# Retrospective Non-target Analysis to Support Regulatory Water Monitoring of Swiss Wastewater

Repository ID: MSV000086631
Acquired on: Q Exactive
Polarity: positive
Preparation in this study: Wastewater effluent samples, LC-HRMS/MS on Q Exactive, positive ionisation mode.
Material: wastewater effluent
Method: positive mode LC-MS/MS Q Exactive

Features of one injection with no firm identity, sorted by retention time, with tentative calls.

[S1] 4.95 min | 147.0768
72.0446 : 0.292 C3H6NO+ (C2H5NO2 lost); 84.0809 : 0.036; 84.9607 : 0.071; 85.9587 : 0.053; 87.0093 : 0.023; 87.0637 : 0.016; 89.0709 : 0.037 C3H9N2O+ (C2H2O2 lost); 91.0546 : 0.023; 98.9528 : 0.016; 99.9173 : 0.015; 105.0204 : 0.049; 105.0705 : 0.020; 115.0505 : 0.019 C4H7N2O2+ (CH4O lost); 119.0856 : 0.026; 123.9649 : 0.019; 129.0656 : 0.016 C5H9N2O2+ (H2O lost); 129.9487 : 0.026; 130.0865 : 0.026; 132.9666 : 0.045; 133.0158 : 0.042; 135.0393 : 0.015; 147.0768 : 1.000 C5H11N2O3+ precursor
ID: C5H11N2O3+; most likely C5H10N2O3 as [M+H]+. No structure assigned. Confidence 0.72.

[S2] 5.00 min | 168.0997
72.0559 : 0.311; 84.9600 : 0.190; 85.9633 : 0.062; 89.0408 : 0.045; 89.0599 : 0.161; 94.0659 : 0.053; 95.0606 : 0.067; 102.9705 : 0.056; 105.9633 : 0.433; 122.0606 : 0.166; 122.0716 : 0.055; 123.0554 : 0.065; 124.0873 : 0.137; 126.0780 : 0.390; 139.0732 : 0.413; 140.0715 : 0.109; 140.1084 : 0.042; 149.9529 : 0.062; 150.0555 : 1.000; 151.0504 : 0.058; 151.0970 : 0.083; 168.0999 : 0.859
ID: Tentative composition C5H10N7+. The call may need more than this one scan.

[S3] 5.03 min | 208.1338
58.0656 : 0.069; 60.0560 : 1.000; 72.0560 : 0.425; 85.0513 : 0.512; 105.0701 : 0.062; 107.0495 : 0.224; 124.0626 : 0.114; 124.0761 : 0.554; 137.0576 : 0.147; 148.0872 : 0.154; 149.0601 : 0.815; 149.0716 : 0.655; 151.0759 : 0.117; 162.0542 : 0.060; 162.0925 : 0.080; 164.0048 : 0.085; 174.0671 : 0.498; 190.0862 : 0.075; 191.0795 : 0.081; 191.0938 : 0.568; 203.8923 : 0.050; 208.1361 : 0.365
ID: The ion is C12H18NO2+.

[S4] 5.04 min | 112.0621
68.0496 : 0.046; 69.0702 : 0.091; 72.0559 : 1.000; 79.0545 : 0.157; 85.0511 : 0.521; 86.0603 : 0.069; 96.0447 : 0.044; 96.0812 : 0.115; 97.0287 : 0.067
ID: C3H6N5+; most likely C3H5N5 as [M+H]+. No structure assigned. Confidence 0.83.
Ranked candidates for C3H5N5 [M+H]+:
1,3,5-Triazine-2,4-diamine, Nc1ncnc(N)n1 (39%)
other (61%)

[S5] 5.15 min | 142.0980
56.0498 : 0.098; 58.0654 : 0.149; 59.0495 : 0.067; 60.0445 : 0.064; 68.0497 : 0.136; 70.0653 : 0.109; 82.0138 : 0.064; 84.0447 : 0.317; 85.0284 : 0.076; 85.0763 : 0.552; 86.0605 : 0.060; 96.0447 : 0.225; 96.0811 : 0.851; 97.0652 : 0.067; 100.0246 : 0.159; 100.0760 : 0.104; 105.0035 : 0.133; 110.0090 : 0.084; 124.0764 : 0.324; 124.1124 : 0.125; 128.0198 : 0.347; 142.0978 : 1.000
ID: C6H12N3O+; most likely C6H11N3O as [M+H]+. No structure assigned.

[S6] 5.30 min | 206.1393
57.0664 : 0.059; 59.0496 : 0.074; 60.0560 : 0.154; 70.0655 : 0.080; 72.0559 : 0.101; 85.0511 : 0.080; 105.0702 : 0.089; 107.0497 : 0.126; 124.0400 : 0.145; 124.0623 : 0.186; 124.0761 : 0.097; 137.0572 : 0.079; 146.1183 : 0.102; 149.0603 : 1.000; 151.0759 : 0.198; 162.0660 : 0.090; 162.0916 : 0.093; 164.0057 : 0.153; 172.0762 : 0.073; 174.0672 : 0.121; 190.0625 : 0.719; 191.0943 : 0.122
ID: The ion is C9H20NO4+. A better scan would help confirm this. Much of the strong signal is not assigned to this ion.

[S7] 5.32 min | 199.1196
71.0607 : 0.058 C3H7N2+; 74.0967 : 0.111 C4H12N+; 85.0763 : 0.318 C4H9N2+; 86.0352 : 0.088; 100.0760 : 0.240 C5H10NO+ (C3H5N3O lost); 142.0980 : 1.000 C6H12N3O+ (C2H3NO lost); 199.1214 : 0.076 C8H15N4O2+ precursor
ID: Tentatively Mebicar, CN1C(=O)N(C)C2C1N(C)C(=O)N2C (C8H14N4O2, [M+H]+). Confidence 0.69.
Ranked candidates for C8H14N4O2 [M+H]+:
Mebicar, CN1C(=O)N(C)C2C1N(C)C(=O)N2C (69%)
other (31%)

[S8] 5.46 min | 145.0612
56.0135 : 0.193 C2H2NO+ (C3H7NO2 lost); 60.0560 : 0.105; 70.0290 : 0.680 C3H4NO+ (C2H5NO2 lost); 72.0446 : 0.856 C3H6NO+ (C2H3NO2 lost); 74.0967 : 0.283; 83.9600 : 0.208; 85.0288 : 0.113 C4H5O2+ (CH4N2O lost); 85.0399 : 0.386 C3H5N2O+ (C2H4O2 lost); 85.0650 : 0.139; 86.0965 : 0.104; 86.9930 : 0.123; 99.0556 : 0.389 C4H7N2O+ (CH2O2 lost); 100.0762 : 0.506; 100.9586 : 0.126; 105.0037 : 0.121; 113.0350 : 0.366 C4H5N2O2+ (CH4O lost); 115.0506 : 0.370 C4H7N2O2+ (CH2O lost); 117.0400 : 1.000; 127.0247 : 0.191; 128.1075 : 0.150; 135.0506 : 0.310; 145.0626 : 0.197 C5H9N2O3+ precursor
ID: Tentative composition C5H9N2O3+. Confidence 0.84.
